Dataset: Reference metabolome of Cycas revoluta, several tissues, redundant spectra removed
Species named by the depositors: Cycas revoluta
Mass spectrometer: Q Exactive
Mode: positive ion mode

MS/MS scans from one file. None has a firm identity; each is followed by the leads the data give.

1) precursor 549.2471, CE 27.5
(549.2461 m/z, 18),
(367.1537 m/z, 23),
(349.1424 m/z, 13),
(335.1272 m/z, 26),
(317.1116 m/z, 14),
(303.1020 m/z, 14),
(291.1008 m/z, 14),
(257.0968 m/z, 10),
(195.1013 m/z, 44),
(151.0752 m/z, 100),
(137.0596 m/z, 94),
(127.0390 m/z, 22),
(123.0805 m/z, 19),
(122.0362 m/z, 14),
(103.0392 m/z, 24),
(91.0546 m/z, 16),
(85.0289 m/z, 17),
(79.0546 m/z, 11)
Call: By mass alone: 127.0390 C6H7O3+, 123.0805 C8H11O+, 103.0392 C4H7O3+. Ranked ion formulas (unconfirmed): C32H37O8+ (96% of fragment height).

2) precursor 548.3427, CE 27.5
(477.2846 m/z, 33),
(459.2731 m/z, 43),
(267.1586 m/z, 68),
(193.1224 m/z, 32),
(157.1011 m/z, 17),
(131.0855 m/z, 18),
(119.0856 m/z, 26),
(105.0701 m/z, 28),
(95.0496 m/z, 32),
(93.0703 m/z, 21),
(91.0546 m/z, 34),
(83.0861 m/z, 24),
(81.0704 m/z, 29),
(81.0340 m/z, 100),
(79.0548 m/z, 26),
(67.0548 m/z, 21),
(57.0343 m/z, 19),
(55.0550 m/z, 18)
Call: Assigned ions: 267.1586 C15H23O4+, 81.0340 C5H5O+. C27H50NO10+; most likely C27H46O10 as [M+NH4]+. No structure assigned.

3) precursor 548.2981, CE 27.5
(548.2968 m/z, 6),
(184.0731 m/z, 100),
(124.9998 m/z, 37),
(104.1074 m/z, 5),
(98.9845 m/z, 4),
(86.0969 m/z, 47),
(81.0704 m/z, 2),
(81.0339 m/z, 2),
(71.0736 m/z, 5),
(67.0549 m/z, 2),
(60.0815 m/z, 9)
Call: Ranked ion formulas (unconfirmed): C26H47NO9P+ (90% of fragment height); C31H43NNaO6+ (90% of fragment height). The first would be C26H46NO9P as [M+H]+. Assuming C26H47NO9P+: main product ions: 184.0731 C5H15NO4P+, 124.9998 C2H6O4P+, 104.1074 C5H14NO+, 86.0969 C5H12N+, 60.0815 C3H10N+.

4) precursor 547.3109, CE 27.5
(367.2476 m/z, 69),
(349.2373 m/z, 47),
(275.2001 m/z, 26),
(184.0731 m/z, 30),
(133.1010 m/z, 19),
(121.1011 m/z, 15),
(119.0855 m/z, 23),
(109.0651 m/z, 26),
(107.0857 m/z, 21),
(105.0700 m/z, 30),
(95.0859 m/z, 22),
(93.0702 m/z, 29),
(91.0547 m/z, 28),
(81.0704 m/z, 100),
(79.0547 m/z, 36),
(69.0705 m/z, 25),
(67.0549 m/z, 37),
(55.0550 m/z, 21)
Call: Precursor loses C6H12O6 to 367.2476. Fragments: 367.2476 C21H35O5+, 349.2373 C21H33O4+, 81.0704 C6H9+. C27H47O11+; most likely C27H46O11 as [M+H]+. No structure assigned.

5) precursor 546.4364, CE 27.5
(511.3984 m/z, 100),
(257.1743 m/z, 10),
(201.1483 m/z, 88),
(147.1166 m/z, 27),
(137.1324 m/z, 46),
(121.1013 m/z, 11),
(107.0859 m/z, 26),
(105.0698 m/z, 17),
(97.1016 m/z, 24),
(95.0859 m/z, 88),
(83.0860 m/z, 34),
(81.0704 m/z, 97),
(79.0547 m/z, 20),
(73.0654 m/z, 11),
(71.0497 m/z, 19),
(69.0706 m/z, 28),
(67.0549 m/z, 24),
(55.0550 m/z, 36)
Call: Precursor loses H2O + NH3 to 511.3984. Fragment formulas: 511.3984 C30H55O6+, 201.1483 C11H21O3+, 137.1324 C10H17+, 95.0859 C7H11+, 81.0704 C6H9+, 55.0550 C4H7+. Tentative composition C30H60NO7+.

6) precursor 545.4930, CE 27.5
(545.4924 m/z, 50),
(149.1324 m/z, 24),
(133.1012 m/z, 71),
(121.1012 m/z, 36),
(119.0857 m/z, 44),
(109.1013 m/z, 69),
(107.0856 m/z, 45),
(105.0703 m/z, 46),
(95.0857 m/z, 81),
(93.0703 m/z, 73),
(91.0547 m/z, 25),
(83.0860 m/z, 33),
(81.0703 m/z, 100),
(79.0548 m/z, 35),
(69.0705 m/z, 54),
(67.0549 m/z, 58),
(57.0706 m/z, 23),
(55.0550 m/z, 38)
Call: Fragments: 95.0857 C7H11+, 81.0703 C6H9+. Tentatively the lipid FA 36:3;O2 (C36H66O4, [M+H-H2O]+).

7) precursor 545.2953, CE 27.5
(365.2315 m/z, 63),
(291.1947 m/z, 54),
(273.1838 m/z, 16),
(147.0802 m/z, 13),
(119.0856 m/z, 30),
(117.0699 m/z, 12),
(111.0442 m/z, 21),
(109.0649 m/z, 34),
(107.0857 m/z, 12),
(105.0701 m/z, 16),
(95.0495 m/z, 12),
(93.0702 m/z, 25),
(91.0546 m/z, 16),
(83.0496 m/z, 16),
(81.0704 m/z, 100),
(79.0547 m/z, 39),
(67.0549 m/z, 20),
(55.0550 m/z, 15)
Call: Precursor loses C6H12O6 to 365.2315. Assigned ions: 365.2315 C21H33O5+, 291.1947 C18H27O3+, 81.0704 C6H9+. Tentatively the lipid MGMG 18:4;O2 (C27H44O11, [M+H]+).

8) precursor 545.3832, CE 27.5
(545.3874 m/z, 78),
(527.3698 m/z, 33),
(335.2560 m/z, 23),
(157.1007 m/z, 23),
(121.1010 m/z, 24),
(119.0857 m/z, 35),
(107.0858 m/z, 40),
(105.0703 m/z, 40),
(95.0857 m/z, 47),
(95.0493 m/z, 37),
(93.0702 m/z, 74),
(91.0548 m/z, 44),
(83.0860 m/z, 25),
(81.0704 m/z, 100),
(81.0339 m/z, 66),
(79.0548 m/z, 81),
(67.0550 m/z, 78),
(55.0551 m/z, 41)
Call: By mass alone: 93.0702 C7H9+, 81.0704 C6H9+, 79.0548 C6H7+.

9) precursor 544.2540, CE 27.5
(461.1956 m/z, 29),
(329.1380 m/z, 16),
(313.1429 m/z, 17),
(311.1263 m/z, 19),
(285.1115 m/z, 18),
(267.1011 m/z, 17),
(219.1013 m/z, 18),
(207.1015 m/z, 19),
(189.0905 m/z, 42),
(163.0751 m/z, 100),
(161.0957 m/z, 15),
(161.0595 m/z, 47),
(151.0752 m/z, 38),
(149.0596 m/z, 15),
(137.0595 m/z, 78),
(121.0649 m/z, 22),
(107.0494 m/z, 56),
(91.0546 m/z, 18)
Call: Tentative composition C29H38NO9+.
Structure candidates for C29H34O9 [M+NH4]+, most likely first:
COc1cc(CC(=O)OCC(Cc2ccc(O)c(OC)c2)C(CO)Cc2ccc(O)c(OC)c2)ccc1O, p=0.44
something else, p=0.56

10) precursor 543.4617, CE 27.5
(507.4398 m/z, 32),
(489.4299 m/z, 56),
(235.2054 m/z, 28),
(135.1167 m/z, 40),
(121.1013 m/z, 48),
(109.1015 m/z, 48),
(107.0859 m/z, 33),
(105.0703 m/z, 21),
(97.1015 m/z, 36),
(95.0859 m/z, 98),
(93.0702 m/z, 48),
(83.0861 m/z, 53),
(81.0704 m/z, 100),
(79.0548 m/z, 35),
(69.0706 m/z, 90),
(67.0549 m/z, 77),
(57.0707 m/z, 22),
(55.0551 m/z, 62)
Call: Precursor loses 2 H2O to 507.4398, 3 H2O to 489.4299. Ranked ion formulas (unconfirmed): C32H63O6+ (91% of fragment height). The first would be C32H62O6 as [M+H]+. Assuming C32H63O6+: fragment formulas: 95.0859 C7H11+, 81.0704 C6H9+, 69.0706 C5H9+, 67.0549 C5H7+.

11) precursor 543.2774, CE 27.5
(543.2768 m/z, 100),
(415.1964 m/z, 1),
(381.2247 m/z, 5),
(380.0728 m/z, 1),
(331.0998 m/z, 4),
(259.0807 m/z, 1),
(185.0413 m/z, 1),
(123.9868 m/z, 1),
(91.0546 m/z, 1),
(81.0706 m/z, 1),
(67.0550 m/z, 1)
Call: Precursor loses C6H10O5 to 381.2247. Peaks explained: 415.1964 C20H31O9+, 381.2247 C19H34NaO6+, 331.0998 C12H20NaO9+, 185.0413 C6H10NaO5+. Tentative composition C25H44NaO11+.

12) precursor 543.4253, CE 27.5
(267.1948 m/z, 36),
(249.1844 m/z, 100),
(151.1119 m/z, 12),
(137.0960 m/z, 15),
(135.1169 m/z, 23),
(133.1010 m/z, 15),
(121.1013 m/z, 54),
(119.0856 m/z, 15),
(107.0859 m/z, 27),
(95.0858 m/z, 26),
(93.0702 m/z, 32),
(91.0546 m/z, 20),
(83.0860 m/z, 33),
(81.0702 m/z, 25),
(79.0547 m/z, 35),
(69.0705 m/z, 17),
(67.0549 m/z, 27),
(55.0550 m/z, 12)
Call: Ranked ion formulas (unconfirmed): C31H59O7+ (97% of fragment height). The first would be C31H58O7 as [M+H]+. Assuming C31H59O7+: fragments: 249.1844 C16H25O2+, 121.1013 C9H13+.

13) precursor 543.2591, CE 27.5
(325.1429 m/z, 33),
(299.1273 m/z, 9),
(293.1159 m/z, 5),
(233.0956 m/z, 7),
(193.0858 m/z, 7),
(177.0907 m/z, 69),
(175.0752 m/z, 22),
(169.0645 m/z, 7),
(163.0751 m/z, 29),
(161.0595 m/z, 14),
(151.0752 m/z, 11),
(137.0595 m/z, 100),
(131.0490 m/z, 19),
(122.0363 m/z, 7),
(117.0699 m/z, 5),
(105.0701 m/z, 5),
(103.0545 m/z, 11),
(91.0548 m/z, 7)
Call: Main product ions: 325.1429 C20H21O4+, 177.0907 C11H13O2+, 163.0751 C10H11O2+, 137.0595 C8H9O2+. C30H39O9+; most likely C30H38O9 as [M+H]+. No structure assigned.

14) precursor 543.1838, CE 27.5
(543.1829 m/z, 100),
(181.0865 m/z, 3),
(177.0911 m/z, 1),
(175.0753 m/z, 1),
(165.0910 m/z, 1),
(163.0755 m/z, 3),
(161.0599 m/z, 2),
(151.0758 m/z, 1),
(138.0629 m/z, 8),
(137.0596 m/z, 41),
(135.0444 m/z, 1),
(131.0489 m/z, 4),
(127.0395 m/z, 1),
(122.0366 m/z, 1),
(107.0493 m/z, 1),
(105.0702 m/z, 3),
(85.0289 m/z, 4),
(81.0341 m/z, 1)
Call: Main product ions: 181.0865 C10H13O3+, 163.0755 C10H11O2+, 137.0596 C8H9O2+, 131.0489 C9H7O+, 105.0702 C8H9+, 85.0289 C4H5O2+. C26H32NaO11+; most likely C26H32O11 as [M+Na]+. No structure assigned.

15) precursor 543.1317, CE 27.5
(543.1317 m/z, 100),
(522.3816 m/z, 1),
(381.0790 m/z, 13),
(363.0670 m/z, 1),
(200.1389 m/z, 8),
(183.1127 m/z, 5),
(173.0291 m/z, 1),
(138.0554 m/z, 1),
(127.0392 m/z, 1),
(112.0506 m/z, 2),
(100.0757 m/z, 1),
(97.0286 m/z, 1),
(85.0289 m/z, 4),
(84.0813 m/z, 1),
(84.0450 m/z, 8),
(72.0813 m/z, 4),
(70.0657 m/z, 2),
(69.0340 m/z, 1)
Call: Precursor loses C6H10O5 to 381.0790. By mass alone: 85.0289 C4H5O2+, 84.0450 C4H6NO+, 72.0813 C4H10N+.

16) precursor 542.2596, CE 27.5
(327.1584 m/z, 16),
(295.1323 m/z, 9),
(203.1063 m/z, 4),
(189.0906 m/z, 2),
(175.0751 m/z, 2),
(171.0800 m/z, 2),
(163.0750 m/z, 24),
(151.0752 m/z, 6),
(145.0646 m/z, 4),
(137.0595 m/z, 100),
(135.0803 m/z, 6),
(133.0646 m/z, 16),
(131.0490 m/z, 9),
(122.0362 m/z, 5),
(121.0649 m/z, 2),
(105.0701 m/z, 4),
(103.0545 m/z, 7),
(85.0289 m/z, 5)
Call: Assigned ions: 295.1323 C19H19O3+, 163.0750 C10H11O2+, 137.0595 C8H9O2+, 133.0646 C9H9O+, 131.0490 C9H7O+, 103.0545 C8H7+. [M+NH4]+ of C26H36O11; a weak lead is Secoisolariciresinol monoglucoside, COc1cc(CC(CO)C(COC2OC(CO)C(O)C(O)C2O)Cc2ccc(O)c(OC)c2)ccc1O or something close to it. Likely class: Lignan glycosides.
Structure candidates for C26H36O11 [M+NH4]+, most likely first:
Secoisolariciresinol monoglucoside, COc1cc(CC(CO)C(COC2OC(CO)C(O)C(O)C2O)Cc2ccc(O)c(OC)c2)ccc1O, p=0.22
COc1cc(CC(CO)C(CO)Cc2ccc(OC3OC(CO)C(O)C(O)C3O)c(OC)c2)ccc1O, p=0.03
something else, p=0.75

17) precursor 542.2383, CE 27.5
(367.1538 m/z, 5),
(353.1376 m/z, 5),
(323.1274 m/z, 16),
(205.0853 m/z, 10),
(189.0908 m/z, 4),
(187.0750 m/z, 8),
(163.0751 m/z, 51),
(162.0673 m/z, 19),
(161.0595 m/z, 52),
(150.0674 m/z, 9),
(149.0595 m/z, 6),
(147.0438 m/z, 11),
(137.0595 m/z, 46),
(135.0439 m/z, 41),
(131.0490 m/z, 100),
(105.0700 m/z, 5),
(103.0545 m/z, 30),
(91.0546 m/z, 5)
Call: Fragments: 163.0751 C10H11O2+, 161.0595 C10H9O2+, 137.0595 C8H9O2+, 135.0439 C8H7O2+, 131.0490 C9H7O+, 103.0545 C8H7+. C29H36NO9+; most likely C29H32O9 as [M+NH4]+. No structure assigned.

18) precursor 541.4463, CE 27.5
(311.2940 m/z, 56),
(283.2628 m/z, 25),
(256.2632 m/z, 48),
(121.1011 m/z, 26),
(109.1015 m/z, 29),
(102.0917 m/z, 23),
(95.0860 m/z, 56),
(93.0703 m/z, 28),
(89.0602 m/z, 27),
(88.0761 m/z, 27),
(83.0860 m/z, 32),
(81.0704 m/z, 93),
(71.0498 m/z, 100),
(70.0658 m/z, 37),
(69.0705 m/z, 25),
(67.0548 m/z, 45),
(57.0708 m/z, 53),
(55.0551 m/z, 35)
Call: By mass alone: 95.0860 C7H11+, 81.0704 C6H9+, 71.0498 C4H7O+.

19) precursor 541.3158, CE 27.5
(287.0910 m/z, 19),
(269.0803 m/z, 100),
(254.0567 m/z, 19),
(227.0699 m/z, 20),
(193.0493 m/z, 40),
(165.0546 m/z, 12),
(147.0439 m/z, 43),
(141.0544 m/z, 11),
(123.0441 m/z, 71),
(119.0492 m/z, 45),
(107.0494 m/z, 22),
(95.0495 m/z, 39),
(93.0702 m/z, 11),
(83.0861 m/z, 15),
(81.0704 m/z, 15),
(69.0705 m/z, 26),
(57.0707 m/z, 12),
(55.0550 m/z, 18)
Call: Fragment formulas: 269.0803 C16H13O4+, 123.0441 C7H7O2+. Tentative composition C32H45O7+.

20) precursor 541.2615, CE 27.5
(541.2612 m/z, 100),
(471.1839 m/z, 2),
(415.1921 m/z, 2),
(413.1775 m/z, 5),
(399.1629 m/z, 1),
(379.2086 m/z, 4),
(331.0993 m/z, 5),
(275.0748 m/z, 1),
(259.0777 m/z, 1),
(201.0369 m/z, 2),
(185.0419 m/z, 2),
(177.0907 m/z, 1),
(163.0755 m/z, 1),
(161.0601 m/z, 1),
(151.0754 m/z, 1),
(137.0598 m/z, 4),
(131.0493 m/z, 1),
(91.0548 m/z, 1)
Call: Precursor loses C6H10O5 to 379.2086. By mass alone: 91.0548 C7H7+.

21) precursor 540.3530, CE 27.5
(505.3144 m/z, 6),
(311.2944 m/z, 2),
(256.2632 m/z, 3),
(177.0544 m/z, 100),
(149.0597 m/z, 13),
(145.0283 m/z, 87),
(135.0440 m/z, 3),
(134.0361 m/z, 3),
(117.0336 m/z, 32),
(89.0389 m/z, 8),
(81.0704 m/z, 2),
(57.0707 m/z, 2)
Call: Peaks explained: 177.0544 C10H9O3+, 145.0283 C9H5O2+, 117.0336 C8H5O+. Tentative composition C29H50NO8+.

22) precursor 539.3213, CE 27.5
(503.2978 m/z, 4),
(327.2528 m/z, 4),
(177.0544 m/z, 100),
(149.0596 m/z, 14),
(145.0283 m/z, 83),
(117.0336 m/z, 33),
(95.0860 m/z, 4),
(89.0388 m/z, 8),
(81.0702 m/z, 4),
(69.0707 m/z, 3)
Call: Fragment formulas: 177.0544 C10H9O3+, 149.0596 C9H9O2+, 145.0283 C9H5O2+, 117.0336 C8H5O+. Tentative composition C29H47O9+.

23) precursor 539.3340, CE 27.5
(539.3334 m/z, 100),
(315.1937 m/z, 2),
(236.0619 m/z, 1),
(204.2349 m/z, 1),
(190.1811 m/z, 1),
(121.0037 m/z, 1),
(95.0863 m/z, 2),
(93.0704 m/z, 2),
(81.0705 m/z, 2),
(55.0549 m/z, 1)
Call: Tentative composition C31H48NaO6+.

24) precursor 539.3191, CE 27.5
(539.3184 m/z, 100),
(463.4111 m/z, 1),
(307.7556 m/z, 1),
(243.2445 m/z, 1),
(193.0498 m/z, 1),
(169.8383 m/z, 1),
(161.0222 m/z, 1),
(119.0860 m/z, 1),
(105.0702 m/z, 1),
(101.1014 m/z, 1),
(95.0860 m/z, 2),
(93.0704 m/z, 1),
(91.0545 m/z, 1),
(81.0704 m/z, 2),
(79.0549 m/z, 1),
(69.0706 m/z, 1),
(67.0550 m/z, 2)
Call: By mass alone: 95.0860 C7H11+, 91.0545 C7H7+, 81.0704 C6H9+.

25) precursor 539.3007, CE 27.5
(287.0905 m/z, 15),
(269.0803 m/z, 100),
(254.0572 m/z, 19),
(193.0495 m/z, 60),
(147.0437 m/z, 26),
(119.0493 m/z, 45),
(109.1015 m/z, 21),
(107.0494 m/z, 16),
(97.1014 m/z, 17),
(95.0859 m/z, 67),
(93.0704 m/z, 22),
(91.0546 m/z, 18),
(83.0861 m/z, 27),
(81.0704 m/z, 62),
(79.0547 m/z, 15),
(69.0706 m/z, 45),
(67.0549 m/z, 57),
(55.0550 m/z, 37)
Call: Fragment formulas: 269.0803 C16H13O4+, 95.0859 C7H11+. Tentative composition C32H43O7+.
